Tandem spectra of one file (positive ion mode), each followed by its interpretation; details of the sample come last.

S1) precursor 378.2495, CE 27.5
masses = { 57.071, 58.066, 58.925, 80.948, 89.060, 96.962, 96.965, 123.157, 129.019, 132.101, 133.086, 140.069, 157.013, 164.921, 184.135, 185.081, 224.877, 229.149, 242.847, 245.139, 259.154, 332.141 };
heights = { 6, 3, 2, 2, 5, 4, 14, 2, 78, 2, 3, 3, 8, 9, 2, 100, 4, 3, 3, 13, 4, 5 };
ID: [M+NH4]+ of C18H32O7, probably Tributyl citrate, CCCCOC(=O)CC(O)(CC(=O)OCCCC)C(=O)OCCCC. RT 0.8 min.
Peaks:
- m/z 57.071 C4H9+ from *CCCC
- m/z 89.060 C4H9O2+
- m/z 129.019 C5H5O4+
- m/z 157.013 C6H5O5+
- m/z 185.081 C9H13O4+
- m/z 245.139 C12H21O5+ from *C(O)(CC(=O)OCCCC)C(=O)OCCCC
Possible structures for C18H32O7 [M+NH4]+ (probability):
- 71% Tributyl citrate, CCCCOC(=O)CC(O)(CC(=O)OCCCC)C(=O)OCCCC
- 5% tris(2-methylpropyl) 2-hydroxypropane-1,2,3-tricarboxylate, CC(C)COC(=O)CC(O)(CC(=O)OCC(C)C)C(=O)OCC(C)C
- 3% dibutyl 2-(1-butylperoxyethenyl)-2-hydroxybutanedioate, C=C(OOCCCC)C(O)(CC(=O)OCCCC)C(=O)OCCCC
- 21% not listed

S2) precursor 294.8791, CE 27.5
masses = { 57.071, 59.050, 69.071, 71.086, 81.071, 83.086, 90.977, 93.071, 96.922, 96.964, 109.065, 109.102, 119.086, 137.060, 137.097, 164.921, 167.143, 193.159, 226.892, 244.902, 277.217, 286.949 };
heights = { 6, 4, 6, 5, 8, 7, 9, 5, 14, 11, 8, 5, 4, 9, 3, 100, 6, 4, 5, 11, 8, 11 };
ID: Reads as inorganic or metal-containing ion. A better scan would help confirm this. The spectrum may be mixed. RT 0.5 min.

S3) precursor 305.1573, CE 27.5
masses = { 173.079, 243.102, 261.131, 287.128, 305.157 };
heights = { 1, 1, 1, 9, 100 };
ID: Composition C12H26NaO7+; not identified further. RT 0.8 min.

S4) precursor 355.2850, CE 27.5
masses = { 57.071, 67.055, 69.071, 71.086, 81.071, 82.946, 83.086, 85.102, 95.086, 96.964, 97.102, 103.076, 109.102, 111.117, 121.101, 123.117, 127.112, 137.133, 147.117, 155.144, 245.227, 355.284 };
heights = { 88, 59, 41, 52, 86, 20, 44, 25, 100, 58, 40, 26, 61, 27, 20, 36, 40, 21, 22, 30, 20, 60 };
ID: Fragments with one fitting formula: 155.144 C10H19O+, 147.117 C11H15+, 127.112 C8H15O+, 111.117 C8H15+, 109.102 C8H13+, 103.076 C5H11O2+, 97.102 C7H13+, 95.086 C7H11+, 85.102 C6H13+, 83.086 C6H11+, 81.071 C6H9+, 71.086 C5H11+, 69.071 C5H9+, 67.055 C5H7+. RT 0.5 min.

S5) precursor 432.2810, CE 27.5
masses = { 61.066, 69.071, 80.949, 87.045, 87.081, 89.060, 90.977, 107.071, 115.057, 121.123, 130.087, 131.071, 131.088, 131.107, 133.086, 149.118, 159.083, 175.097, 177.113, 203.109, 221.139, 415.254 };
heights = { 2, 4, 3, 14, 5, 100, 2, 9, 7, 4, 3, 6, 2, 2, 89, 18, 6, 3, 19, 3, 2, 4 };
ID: [M+NH4]+ of C18H38O10, probably Nonaethylene glycol, OCCOCCOCCOCCOCCOCCOCCOCCOCCO. Likely class: Organooxygen compounds. RT 0.8 min.
Peaks:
- m/z 87.045 C4H7O2+
- m/z 87.081 C5H11O+
- m/z 89.060 C4H9O2+ from *CCOCCO
- m/z 107.071 C4H11O3+ from *OCCOCCO
- m/z 131.071 C6H11O3+
- m/z 133.086 C6H13O3+ from *CCOCCOCCO
- m/z 177.113 C8H17O4+ from *CCOCCOCCOCCO
Possible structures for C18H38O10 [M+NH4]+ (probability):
- 85% Nonaethylene glycol, OCCOCCOCCOCCOCCOCCOCCOCCOCCO
- 15% not listed

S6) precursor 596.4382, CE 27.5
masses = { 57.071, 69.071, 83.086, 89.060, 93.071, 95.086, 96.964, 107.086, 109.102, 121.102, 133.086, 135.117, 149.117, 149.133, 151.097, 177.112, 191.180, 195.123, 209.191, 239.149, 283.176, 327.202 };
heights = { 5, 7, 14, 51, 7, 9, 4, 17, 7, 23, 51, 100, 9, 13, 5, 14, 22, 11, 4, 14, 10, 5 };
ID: Ion formula probably C30H62NO10+. RT 0.6 min.
Peaks:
- m/z 57.071 C4H9+
- m/z 69.071 C5H9+
- m/z 83.086 C6H11+
- m/z 89.060 C4H9O2+
- m/z 93.071 C7H9+
- m/z 95.086 C7H11+
- m/z 107.086 C8H11+
- m/z 109.102 C8H13+
- m/z 133.086 C6H13O3+
- m/z 151.097 C6H15O4+
- m/z 177.112 C8H17O4+
- m/z 191.180 C14H23+
- m/z 195.123 C8H19O5+
- m/z 209.191 C14H25O+
- m/z 239.149 C10H23O6+
- m/z 283.176 C12H27O7+

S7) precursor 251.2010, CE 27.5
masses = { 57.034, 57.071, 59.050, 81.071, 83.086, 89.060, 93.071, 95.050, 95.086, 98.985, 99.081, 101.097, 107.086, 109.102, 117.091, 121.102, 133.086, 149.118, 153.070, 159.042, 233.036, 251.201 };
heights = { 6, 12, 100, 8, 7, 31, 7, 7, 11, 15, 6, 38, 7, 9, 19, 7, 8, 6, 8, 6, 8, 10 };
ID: Ion C16H27O2+, likely [M+H]+ of C16H26O2; structure open. The spectrum may be mixed. RT 0.5 min.
Peaks:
- m/z 57.034 C3H5O+
- m/z 57.071 C4H9+
- m/z 59.050 C3H7O+
- m/z 81.071 C6H9+
- m/z 83.086 C6H11+
- m/z 93.071 C7H9+
- m/z 95.050 C6H7O+
- m/z 95.086 C7H11+
- m/z 99.081 C6H11O+
- m/z 101.097 C6H13O+
- m/z 107.086 C8H11+
- m/z 109.102 C8H13+
- m/z 117.091 C6H13O2+
- m/z 251.201 C16H27O2+ precursor

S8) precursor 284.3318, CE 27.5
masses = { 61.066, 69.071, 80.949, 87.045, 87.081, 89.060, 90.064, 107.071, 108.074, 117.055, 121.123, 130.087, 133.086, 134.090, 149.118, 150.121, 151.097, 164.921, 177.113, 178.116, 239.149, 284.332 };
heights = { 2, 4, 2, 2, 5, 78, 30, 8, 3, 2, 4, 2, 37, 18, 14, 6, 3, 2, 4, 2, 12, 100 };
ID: Ion formula probably C19H42N+. This spectrum alone may not be enough to confirm it. Much of the strong signal is not assigned to this ion. The spectrum may be mixed. RT 0.8 min.

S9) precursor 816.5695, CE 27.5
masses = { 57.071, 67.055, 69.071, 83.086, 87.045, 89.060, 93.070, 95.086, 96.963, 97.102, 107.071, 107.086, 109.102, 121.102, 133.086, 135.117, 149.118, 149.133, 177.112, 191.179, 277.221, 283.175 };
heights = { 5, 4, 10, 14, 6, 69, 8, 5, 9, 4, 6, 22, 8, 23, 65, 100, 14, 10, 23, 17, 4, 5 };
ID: Ion formula probably C40H82NO15+. This spectrum alone may not be enough to confirm it. RT 0.7 min.
Peaks:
- m/z 57.071 C4H9+
- m/z 69.071 C5H9+
- m/z 83.086 C6H11+
- m/z 87.045 C4H7O2+
- m/z 89.060 C4H9O2+
- m/z 93.070 C7H9+
- m/z 95.086 C7H11+
- m/z 97.102 C7H13+
- m/z 107.071 C4H11O3+
- m/z 107.086 C8H11+
- m/z 109.102 C8H13+
- m/z 133.086 C6H13O3+
- m/z 177.112 C8H17O4+
- m/z 191.179 C14H23+
Possible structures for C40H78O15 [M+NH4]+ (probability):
- 31% CCCCCCCC(=O)OCCOCCOCCOCCOCCOCCOCCOCCOCCOCCOCCOCCOC(=O)CCCCCCC
- 8% CCCCCCCCCC(=O)OCCOCCOCCOCCOCCOCCOCCOCCOCCOCCOCCOCCOC(=O)CCCCC
- 8% CCCCC(CC)C(=O)OCCOCCOCCOCCOCCOCCOCCOCCOCCOCCOCCOCCOC(=O)C(CC)CCCC
- 6% CCCCCCCC(=O)OCCOCCOCCOCCOCCOCCOCCOCCOCCOCCOCCOCCOC(=O)C(CC)CCCC
- 47% not listed

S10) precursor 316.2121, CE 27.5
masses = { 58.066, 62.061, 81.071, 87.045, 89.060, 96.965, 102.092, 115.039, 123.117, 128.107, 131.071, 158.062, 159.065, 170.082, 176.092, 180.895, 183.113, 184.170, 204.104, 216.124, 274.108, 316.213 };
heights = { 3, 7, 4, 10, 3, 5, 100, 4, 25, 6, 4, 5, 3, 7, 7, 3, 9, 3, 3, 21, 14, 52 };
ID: Ion formula probably C16H30NO5+. RT 0.8 min.
Peaks:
- m/z 62.061 C2H8NO+
- m/z 81.071 C6H9+
- m/z 87.045 C4H7O2+
- m/z 102.092 C5H12NO+
- m/z 115.039 C5H7O3+
- m/z 128.107 C7H14NO+
- m/z 131.071 C6H11O3+
- m/z 170.082 C8H12NO3+
- m/z 176.092 C7H14NO4+
- m/z 216.124 C10H18NO4+
- m/z 316.213 C16H30NO5+ precursor
Possible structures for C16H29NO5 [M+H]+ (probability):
- 40% COC(=O)CCC(=O)OCCN1C(C)(C)CC(O)CC1(C)C
- 9% C=C(CC(=O)OC)OOCCN1C(C)(C)CC(O)CC1(C)C
- 51% not listed

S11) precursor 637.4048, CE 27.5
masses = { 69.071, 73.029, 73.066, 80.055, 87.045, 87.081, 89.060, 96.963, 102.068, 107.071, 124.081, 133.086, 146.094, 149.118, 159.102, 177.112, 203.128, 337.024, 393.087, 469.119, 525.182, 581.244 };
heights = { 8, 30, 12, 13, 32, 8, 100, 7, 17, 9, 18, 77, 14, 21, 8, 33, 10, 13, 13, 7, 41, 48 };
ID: Fragments with one fitting formula: 159.102 C8H15O3+, 133.086 C6H13O3+, 107.071 C4H11O3+, 89.060 C4H9O2+, 87.081 C5H11O+, 87.045 C4H7O2+, 73.066 C4H9O+, 73.029 C3H5O2+, 69.071 C5H9+. Commonly read as 133.086 (polyethylene glycol unit), 89.060 (polyethylene glycol unit), though other structures fit. The spectrum may be mixed. RT 0.8 min.

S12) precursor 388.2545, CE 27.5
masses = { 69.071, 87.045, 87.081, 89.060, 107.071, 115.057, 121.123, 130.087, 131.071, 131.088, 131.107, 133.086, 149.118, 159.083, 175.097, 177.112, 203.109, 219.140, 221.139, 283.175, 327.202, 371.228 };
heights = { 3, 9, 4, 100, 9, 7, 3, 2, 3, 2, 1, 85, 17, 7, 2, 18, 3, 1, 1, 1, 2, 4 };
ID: [M+NH4]+ of C16H34O9, probably Octaethylene glycol, OCCOCCOCCOCCOCCOCCOCCOCCO. Likely class: Organooxygen compounds. RT 0.8 min.
Peaks:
- m/z 87.045 C4H7O2+
- m/z 87.081 C5H11O+
- m/z 89.060 C4H9O2+ from *CCOCCO
- m/z 107.071 C4H11O3+ from *OCCOCCO
- m/z 133.086 C6H13O3+ from *CCOCCOCCO
- m/z 177.112 C8H17O4+ from *CCOCCOCCOCCO
- m/z 371.228 C16H35O9+ (NH3 lost)
Possible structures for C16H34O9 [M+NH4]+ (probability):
- 89% Octaethylene glycol, OCCOCCOCCOCCOCCOCCOCCOCCO
- 11% not listed

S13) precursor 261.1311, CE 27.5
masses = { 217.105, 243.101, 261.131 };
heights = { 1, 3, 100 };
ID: Ion formula probably C10H22NaO6+. RT 0.8 min.

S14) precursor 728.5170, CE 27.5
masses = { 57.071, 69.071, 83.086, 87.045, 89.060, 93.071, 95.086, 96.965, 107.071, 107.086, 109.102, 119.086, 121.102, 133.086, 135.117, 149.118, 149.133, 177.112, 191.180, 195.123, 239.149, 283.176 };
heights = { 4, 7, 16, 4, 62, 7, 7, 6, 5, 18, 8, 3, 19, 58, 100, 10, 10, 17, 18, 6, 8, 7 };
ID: Ion formula probably C36H74NO13+. This spectrum alone may not be enough to confirm it. RT 0.6 min.
Peaks:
- m/z 69.071 C5H9+
- m/z 83.086 C6H11+
- m/z 89.060 C4H9O2+
- m/z 93.071 C7H9+
- m/z 95.086 C7H11+
- m/z 107.071 C4H11O3+
- m/z 107.086 C8H11+
- m/z 109.102 C8H13+
- m/z 133.086 C6H13O3+
- m/z 177.112 C8H17O4+
- m/z 191.180 C14H23+
- m/z 195.123 C8H19O5+
- m/z 239.149 C10H23O6+
- m/z 283.176 C12H27O7+
Possible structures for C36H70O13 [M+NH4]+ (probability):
- 12% CCCCCCCCCC(=O)OCCOCCOCCOCCOCCOCCOCCOCCOCCOCCOC(=O)CCCCC
- 8% CCCCC(CC)C(=O)OCCOCCOCCOCCOCCOCCOCCOCCOCCOCCOC(=O)C(CC)CCCC
- 4% CCCCCCCC(=O)OCCOCCOCCOCCOCCOCCOCCOCCOCCOCCOC(=O)C(CC)CCCC
- 76% not listed

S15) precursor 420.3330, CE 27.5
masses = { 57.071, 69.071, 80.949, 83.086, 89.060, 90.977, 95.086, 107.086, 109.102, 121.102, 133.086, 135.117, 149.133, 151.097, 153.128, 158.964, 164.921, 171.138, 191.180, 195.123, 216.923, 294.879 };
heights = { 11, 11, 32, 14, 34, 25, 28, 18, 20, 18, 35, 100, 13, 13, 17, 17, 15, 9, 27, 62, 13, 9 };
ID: Ion formula probably C22H46NO6+. RT 0.8 min.
Peaks:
- m/z 57.071 C4H9+
- m/z 69.071 C5H9+
- m/z 83.086 C6H11+
- m/z 95.086 C7H11+
- m/z 107.086 C8H11+
- m/z 109.102 C8H13+
- m/z 151.097 C6H15O4+
- m/z 153.128 C10H17O+
- m/z 171.138 C10H19O2+
- m/z 191.180 C14H23+
- m/z 195.123 C8H19O5+

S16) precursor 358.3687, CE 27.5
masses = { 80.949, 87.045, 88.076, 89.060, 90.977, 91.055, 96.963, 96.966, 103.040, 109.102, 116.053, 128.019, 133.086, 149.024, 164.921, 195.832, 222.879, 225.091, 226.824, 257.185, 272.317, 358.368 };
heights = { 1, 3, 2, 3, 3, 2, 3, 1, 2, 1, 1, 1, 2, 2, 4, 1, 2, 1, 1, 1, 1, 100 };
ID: Composition C22H48NO2+; not identified further. A better scan would help confirm this. The spectrum may be mixed. RT 0.5 min.

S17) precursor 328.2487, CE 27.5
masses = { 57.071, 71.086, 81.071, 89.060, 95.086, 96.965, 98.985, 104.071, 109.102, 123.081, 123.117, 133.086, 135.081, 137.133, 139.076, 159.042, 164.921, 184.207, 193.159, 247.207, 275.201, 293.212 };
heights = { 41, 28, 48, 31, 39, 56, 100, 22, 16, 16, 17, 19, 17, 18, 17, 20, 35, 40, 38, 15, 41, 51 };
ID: Composition C18H34NO4+; not identified further. The spectrum may be mixed. RT 0.7 min.
Peaks:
- m/z 57.071 C4H9+
- m/z 71.086 C5H11+
- m/z 81.071 C6H9+
- m/z 95.086 C7H11+
- m/z 109.102 C8H13+
- m/z 123.081 C8H11O+
- m/z 135.081 C9H11O+
- m/z 139.076 C8H11O2+
- m/z 184.207 C12H26N+
- m/z 193.159 C13H21O+
- m/z 247.207 C17H27O+ (CH7NO3 lost)
- m/z 275.201 C18H27O2+ (2 H2O + NH3 lost)
- m/z 293.212 C18H29O3+ (H2O + NH3 lost)

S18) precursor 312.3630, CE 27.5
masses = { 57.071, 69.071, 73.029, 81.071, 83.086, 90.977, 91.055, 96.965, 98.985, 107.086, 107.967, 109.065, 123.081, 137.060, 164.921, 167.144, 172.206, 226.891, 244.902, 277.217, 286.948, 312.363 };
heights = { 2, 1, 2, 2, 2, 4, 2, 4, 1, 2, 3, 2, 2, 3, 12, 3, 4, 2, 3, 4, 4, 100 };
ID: Ion formula probably C21H46N+. This spectrum alone may not be enough to confirm it. The spectrum may be mixed. RT 0.5 min.

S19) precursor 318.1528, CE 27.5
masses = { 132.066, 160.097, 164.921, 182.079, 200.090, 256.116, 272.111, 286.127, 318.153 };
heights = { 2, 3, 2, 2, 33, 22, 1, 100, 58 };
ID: Losses from the precursor: CH4O to 286.127. Candidate ion formulas, none certain: C12H25NNaO7+ 0.67. If right, neutral C12H25NO7, [M+Na]+. Under C12H25NNaO7+: fragments: 286.127 C11H21NNaO6+, 256.116 C10H19NNaO5+, 200.090 C7H15NNaO4+. RT 0.8 min.

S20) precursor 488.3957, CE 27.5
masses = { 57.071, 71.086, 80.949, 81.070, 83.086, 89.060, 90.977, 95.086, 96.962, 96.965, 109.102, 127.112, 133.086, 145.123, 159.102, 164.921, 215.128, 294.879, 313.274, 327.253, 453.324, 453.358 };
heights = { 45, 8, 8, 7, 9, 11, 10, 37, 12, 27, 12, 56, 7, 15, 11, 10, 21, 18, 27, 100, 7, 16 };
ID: Composition C27H54NO6+; not identified further. Likely class: Glycerolipids. RT 0.7 min.
Peaks:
- m/z 57.071 C4H9+
- m/z 71.086 C5H11+
- m/z 81.070 C6H9+
- m/z 83.086 C6H11+
- m/z 95.086 C7H11+
- m/z 109.102 C8H13+
- m/z 127.112 C8H15O+
- m/z 145.123 C8H17O2+
- m/z 159.102 C8H15O3+
- m/z 215.128 C11H19O4+
- m/z 313.274 C19H37O3+
- m/z 453.358 C27H49O5+ (H2O + NH3 lost)

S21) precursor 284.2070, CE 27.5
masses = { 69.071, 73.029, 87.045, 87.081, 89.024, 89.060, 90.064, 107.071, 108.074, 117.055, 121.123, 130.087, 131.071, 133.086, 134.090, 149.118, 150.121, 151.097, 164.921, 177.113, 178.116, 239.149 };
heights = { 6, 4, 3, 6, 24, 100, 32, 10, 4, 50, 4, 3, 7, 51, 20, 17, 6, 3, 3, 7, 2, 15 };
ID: Ion C12H30NO6+, likely [M+NH4]+ of C12H26O6; structure open. The spectrum may be mixed. RT 0.8 min.
Peaks:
- m/z 69.071 C5H9+
- m/z 87.081 C5H11O+
- m/z 89.024 C3H5O3+
- m/z 89.060 C4H9O2+
- m/z 107.071 C4H11O3+
- m/z 117.055 C5H9O3+
- m/z 131.071 C6H11O3+
- m/z 133.086 C6H13O3+
- m/z 239.149 C10H23O6+ (C2H7N lost)

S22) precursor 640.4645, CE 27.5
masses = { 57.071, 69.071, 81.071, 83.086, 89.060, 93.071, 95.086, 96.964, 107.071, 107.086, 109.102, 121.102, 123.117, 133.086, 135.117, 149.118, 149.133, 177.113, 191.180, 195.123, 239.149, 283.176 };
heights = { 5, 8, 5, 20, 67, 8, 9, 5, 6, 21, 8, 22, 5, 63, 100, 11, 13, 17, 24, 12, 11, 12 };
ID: Ion formula probably C32H66NO11+. This spectrum alone may not be enough to confirm it. RT 0.4 min.
Peaks:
- m/z 57.071 C4H9+
- m/z 69.071 C5H9+
- m/z 81.071 C6H9+
- m/z 83.086 C6H11+
- m/z 89.060 C4H9O2+
- m/z 93.071 C7H9+
- m/z 95.086 C7H11+
- m/z 107.071 C4H11O3+
- m/z 107.086 C8H11+
- m/z 109.102 C8H13+
- m/z 133.086 C6H13O3+
- m/z 177.113 C8H17O4+
- m/z 191.180 C14H23+
- m/z 195.123 C8H19O5+
- m/z 239.149 C10H23O6+
- m/z 283.176 C12H27O7+

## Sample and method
Organism or sample type: Homo sapiens
MS platform: Thermo Q Exactive Orbitrap
Clinical group: healthy
Extract: hexane phase (neutral lipids)
Material: adipose tissue
Sample: chromatography: Reversed phase; Thermo Accucore C18 (150 x 2.1mm,2.6um); sample source: Abdominal WAT; extraction phase: HEX
Title: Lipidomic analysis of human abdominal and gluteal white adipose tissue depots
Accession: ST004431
